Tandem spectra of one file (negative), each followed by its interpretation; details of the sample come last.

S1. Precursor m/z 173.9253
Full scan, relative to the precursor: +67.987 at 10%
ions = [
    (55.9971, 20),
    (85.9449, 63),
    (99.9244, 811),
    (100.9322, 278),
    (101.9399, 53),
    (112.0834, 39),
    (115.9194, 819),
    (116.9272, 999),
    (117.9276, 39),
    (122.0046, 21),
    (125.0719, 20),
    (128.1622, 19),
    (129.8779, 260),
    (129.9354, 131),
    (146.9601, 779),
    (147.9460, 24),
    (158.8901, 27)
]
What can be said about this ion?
Reads as inorganic or metal-containing ion. (p = 0.80). Retention 191 s. CE 21.5.

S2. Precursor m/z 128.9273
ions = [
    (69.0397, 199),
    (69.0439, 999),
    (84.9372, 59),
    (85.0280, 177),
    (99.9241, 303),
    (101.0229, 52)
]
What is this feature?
Reads as inorganic or metal-containing ion. This scan alone may not settle the call. (p = 0.78) The spectrum may be mixed. Retention 191 s. CE 21.5.

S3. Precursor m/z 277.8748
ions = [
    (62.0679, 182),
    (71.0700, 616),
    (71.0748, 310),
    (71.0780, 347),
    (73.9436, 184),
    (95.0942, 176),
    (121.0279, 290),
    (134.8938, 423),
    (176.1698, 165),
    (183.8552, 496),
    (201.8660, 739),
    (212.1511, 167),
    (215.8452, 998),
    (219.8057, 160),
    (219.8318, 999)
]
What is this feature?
Reads as inorganic or metal-containing ion. (p = 0.80). Retention 192 s. CE 21.5.

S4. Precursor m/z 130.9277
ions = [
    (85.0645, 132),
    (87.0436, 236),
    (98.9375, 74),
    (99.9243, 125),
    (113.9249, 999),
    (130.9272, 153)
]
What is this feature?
Reads as inorganic or metal-containing ion. (p = 0.80) The spectrum may be mixed. Retention 192 s. CE 21.5.

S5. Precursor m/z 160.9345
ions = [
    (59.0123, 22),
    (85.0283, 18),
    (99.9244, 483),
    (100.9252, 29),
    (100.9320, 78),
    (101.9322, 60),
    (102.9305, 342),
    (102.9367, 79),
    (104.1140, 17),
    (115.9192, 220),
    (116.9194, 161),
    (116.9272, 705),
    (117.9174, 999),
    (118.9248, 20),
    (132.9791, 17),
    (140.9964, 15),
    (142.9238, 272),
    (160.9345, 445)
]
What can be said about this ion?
Reads as inorganic or metal-containing ion. (p = 0.80) The spectrum may be mixed. Retention 193 s. CE 21.5.

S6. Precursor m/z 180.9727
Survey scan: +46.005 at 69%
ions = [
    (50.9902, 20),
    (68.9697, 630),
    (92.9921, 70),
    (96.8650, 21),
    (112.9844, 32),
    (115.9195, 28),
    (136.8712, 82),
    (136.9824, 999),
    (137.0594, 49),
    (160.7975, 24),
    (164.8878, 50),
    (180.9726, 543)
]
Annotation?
Reads as inorganic or metal-containing ion. (p = 0.80). Retention 193 s. CE 21.5.

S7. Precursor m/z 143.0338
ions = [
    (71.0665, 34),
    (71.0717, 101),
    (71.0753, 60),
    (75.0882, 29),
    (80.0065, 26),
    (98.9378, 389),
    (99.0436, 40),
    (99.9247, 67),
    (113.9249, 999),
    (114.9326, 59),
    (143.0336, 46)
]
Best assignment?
Reads as inorganic or metal-containing ion. (p = 0.80) The spectrum may be mixed. Retention 193 s. CE 21.5.

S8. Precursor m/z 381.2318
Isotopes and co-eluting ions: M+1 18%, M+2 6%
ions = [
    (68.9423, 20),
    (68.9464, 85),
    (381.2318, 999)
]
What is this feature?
Best ion formula, uncertain: C18H37O6S-. This ion alone may not settle the call. Retention 194 s. CE 21.5.

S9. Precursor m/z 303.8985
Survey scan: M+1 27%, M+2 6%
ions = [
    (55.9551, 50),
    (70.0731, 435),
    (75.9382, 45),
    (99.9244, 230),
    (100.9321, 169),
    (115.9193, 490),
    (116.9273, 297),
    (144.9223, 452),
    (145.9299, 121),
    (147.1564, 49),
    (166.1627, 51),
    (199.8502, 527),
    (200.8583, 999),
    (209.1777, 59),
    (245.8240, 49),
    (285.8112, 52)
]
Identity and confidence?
Reads as inorganic or metal-containing ion. (p = 0.80). Retention 194 s. CE 21.5.

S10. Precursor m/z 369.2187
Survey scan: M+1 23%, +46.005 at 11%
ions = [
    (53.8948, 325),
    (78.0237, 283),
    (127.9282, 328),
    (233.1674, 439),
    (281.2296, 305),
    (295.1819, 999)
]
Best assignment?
Best ion formula, uncertain: C22H29N2O3-. This scan alone may not settle the call. Retention 194 s. CE 21.5.

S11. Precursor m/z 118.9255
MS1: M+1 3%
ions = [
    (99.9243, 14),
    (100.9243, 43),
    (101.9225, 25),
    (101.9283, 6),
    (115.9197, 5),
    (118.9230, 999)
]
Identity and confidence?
Reads as inorganic or metal-containing ion. (p = 0.80). Retention 195 s. CE 21.5.

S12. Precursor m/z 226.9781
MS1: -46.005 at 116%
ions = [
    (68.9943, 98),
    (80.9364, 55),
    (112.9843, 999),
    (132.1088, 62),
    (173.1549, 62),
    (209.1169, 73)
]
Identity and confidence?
Reads as inorganic or metal-containing ion. This scan alone may not settle the call. (p = 0.78). Retention 196 s. CE 21.5.

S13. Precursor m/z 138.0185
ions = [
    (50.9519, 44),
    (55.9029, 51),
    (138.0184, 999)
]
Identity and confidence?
Reads as inorganic or metal-containing ion. This scan alone may not settle the call. (p = 0.78). Retention 196 s. CE 21.5.

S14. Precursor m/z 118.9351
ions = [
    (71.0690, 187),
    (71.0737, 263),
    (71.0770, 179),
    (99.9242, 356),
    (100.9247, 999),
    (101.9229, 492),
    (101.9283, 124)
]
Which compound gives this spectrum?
Reads as inorganic or metal-containing ion. This scan alone may not settle the call. (p = 0.78) The spectrum may be mixed. Retention 196 s. CE 21.5.

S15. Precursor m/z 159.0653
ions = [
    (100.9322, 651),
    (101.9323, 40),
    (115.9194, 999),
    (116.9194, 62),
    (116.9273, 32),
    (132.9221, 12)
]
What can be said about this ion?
Reads as inorganic or metal-containing ion. (p = 0.80) The spectrum may be mixed. Retention 197 s. CE 21.5.

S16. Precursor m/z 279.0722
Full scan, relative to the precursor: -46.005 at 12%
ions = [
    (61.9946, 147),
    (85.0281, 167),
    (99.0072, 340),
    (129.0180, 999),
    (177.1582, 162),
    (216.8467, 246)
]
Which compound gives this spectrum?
Best ion formula, uncertain: C10H15O9-. This scan alone may not settle the call. Retention 197 s. CE 21.5.

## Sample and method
Species: Solanum lycopersicum
MS platform: Thermo Q Exactive Plus Orbitrap
Preparation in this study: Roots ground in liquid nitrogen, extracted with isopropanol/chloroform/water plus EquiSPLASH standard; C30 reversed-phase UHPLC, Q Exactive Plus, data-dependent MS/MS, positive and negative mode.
Material: roots
Strain: Moneymaker
Treatment: control (no waterlogging)
Method: C30 reversed phase, negative mode
Extract: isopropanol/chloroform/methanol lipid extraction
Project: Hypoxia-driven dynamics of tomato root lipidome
